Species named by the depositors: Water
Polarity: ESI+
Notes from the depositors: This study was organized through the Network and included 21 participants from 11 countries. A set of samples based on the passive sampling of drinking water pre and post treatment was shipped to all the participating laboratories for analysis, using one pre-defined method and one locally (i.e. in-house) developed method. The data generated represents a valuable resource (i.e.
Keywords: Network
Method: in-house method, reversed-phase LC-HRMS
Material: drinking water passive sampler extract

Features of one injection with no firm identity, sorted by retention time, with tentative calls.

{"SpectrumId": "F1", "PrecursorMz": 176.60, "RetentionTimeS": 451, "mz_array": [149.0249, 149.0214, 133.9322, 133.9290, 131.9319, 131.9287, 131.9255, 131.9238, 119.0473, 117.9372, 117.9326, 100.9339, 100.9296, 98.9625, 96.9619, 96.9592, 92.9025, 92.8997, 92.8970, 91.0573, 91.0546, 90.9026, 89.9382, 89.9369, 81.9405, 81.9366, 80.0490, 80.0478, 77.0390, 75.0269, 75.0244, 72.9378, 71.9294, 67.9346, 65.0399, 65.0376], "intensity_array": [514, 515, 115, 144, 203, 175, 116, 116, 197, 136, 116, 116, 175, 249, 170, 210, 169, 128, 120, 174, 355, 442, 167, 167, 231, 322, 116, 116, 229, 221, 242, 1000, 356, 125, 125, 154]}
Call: Likely inorganic or metal-containing ion. A better scan would help confirm this.

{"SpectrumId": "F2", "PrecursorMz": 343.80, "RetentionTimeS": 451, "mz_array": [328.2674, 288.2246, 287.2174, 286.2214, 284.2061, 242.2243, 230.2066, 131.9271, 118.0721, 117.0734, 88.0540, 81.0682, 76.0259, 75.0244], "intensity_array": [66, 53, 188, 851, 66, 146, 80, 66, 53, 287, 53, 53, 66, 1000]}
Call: No confident match or formula.

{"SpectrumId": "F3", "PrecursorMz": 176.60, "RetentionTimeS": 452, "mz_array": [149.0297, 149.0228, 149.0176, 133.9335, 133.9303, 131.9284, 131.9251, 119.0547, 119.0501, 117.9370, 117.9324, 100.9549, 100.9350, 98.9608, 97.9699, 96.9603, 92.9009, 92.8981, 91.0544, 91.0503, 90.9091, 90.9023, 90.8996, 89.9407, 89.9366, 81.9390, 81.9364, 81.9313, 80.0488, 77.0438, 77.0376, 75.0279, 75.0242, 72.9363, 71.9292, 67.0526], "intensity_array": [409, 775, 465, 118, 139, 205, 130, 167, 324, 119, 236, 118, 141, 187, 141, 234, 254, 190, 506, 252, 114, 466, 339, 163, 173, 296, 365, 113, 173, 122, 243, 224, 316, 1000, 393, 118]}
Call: Likely inorganic or metal-containing ion. A better scan would help confirm this.

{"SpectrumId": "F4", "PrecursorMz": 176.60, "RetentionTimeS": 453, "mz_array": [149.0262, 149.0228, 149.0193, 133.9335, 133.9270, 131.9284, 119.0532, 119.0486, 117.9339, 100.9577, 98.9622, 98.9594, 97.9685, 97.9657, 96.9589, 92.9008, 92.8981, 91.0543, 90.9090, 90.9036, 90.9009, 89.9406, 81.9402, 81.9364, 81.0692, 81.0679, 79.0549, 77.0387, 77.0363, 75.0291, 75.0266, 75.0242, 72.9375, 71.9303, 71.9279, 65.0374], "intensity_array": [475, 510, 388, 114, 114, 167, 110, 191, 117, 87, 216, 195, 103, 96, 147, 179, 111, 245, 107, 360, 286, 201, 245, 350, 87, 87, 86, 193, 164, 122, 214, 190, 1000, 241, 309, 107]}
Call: Likely inorganic or metal-containing ion. A better scan would help confirm this.

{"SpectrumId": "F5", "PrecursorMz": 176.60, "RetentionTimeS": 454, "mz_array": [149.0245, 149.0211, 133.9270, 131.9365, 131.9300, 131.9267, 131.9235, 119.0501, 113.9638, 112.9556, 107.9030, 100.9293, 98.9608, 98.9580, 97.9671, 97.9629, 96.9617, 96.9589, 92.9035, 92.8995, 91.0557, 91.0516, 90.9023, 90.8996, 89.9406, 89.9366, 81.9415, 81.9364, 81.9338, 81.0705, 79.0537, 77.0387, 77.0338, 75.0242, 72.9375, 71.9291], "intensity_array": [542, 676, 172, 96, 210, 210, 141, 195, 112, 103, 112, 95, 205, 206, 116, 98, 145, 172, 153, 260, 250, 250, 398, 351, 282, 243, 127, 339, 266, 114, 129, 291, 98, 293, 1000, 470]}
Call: Likely inorganic or metal-containing ion.

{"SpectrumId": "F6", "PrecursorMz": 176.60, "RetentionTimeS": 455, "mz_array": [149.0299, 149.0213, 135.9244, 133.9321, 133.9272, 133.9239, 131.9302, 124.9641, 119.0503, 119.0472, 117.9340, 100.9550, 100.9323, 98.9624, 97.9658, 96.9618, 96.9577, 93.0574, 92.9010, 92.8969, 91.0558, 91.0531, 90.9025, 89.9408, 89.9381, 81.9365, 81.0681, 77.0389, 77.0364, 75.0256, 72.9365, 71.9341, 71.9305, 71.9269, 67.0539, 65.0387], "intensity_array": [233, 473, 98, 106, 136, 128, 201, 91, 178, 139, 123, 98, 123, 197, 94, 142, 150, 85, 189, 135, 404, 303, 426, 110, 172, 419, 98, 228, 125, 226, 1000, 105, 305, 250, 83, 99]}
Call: Likely inorganic or metal-containing ion. A better scan would help confirm this.

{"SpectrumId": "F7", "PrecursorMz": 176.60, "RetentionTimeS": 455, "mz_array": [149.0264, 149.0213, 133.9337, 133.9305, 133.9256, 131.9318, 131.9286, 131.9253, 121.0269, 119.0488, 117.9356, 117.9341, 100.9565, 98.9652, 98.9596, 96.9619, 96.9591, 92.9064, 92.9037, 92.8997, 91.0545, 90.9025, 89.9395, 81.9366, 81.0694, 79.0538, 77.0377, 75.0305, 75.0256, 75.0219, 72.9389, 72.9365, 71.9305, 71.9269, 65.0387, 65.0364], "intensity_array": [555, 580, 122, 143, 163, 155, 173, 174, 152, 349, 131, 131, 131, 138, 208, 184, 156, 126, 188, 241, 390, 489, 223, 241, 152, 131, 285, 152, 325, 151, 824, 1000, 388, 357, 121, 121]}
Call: Likely inorganic or metal-containing ion. A better scan would help confirm this.

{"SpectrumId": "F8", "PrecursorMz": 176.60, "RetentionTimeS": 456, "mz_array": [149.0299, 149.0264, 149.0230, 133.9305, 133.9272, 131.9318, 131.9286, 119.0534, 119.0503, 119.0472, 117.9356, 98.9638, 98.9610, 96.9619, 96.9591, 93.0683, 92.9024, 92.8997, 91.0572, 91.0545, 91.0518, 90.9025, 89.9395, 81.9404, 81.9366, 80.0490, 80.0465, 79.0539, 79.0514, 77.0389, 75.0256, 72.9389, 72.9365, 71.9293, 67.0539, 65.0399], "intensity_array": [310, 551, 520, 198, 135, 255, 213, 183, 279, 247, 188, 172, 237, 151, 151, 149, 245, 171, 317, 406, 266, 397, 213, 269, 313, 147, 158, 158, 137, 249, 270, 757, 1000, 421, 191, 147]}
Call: Likely inorganic or metal-containing ion. A better scan would help confirm this.

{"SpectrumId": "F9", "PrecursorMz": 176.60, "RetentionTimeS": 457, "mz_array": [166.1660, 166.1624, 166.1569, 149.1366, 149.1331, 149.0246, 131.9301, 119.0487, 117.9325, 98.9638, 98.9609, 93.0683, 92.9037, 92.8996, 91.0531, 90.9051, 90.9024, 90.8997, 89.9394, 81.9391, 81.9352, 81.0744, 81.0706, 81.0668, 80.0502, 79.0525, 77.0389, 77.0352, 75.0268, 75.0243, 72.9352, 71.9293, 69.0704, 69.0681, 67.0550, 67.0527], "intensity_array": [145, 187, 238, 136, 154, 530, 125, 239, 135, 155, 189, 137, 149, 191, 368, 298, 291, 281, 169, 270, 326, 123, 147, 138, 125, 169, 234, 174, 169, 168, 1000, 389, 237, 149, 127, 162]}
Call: Likely inorganic or metal-containing ion. A better scan would help confirm this.

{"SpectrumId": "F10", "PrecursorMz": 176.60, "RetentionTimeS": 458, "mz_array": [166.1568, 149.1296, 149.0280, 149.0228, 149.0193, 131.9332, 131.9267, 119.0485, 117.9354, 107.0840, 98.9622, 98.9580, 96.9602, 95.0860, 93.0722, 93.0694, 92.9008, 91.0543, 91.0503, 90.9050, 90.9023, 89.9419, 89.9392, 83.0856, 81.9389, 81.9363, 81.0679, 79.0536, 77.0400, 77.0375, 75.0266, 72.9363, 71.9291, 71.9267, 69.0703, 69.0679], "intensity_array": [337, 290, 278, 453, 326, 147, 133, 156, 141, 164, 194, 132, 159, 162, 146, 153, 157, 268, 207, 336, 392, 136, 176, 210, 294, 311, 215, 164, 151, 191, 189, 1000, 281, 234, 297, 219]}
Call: Likely inorganic or metal-containing ion. A better scan would help confirm this.

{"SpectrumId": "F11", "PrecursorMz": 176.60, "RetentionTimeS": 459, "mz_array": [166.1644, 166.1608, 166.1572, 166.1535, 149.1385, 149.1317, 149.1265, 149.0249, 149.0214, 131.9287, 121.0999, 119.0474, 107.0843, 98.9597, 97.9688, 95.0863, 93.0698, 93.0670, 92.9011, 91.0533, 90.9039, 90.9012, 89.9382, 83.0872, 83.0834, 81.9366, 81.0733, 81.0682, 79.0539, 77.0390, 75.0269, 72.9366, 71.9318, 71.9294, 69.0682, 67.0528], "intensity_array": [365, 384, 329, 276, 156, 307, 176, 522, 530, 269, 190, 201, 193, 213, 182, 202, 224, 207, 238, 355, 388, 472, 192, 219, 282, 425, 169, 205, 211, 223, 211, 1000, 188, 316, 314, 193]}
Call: Likely inorganic or metal-containing ion. A better scan would help confirm this.

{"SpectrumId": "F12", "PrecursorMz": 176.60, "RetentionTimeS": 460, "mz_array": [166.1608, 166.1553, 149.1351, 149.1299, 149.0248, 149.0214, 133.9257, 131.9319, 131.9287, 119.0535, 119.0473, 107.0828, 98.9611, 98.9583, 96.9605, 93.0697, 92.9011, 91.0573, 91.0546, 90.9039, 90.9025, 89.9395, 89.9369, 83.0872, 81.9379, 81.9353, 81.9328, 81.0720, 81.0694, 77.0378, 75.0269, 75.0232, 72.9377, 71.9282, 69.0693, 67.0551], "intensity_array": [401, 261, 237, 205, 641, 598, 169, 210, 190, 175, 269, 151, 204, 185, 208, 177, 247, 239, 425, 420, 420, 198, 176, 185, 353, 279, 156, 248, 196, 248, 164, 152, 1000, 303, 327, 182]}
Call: Likely inorganic or metal-containing ion. A better scan would help confirm this.

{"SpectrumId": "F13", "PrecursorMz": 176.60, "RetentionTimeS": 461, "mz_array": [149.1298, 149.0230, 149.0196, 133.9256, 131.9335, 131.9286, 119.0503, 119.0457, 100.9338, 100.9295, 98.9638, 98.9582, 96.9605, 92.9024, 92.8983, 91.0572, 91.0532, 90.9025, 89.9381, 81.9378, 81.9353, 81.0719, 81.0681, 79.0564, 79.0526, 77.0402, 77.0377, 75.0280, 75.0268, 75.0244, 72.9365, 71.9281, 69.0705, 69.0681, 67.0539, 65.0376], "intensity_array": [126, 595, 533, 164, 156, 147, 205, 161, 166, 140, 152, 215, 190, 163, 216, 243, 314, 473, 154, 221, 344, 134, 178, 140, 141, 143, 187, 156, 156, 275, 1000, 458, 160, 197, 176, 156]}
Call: Likely inorganic or metal-containing ion. A better scan would help confirm this.

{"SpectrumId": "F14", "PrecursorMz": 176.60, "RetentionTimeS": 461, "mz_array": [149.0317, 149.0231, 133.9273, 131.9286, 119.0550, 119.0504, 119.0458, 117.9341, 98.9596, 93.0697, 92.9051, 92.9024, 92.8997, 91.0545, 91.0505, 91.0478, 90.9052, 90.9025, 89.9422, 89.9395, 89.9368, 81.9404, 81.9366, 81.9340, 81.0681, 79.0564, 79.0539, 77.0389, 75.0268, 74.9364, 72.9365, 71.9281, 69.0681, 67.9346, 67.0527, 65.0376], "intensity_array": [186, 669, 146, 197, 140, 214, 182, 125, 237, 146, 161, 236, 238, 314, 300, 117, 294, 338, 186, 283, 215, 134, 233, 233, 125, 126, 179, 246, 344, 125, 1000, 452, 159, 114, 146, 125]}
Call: Likely inorganic or metal-containing ion. A better scan would help confirm this.

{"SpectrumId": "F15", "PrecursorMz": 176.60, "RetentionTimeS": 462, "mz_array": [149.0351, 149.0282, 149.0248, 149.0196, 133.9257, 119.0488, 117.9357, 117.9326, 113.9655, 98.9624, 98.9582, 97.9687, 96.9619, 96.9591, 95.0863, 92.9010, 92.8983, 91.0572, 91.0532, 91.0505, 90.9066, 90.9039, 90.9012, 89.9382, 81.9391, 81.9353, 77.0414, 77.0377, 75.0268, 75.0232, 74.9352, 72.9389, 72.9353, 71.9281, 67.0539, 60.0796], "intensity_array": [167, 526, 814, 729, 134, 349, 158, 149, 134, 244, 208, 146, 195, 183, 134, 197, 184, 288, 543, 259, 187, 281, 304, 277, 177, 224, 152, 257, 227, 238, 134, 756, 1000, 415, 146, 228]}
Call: Likely inorganic or metal-containing ion. A better scan would help confirm this.

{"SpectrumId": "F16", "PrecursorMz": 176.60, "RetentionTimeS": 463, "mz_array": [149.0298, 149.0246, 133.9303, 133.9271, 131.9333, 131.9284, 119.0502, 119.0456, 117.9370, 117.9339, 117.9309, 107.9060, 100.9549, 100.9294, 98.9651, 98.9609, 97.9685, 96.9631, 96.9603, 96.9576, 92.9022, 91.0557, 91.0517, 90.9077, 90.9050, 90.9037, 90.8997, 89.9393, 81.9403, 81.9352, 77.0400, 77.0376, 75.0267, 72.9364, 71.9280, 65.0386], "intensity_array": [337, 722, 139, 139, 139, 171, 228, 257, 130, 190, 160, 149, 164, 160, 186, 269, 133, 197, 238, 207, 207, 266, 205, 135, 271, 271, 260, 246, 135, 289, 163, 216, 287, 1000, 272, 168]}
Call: Likely inorganic or metal-containing ion.
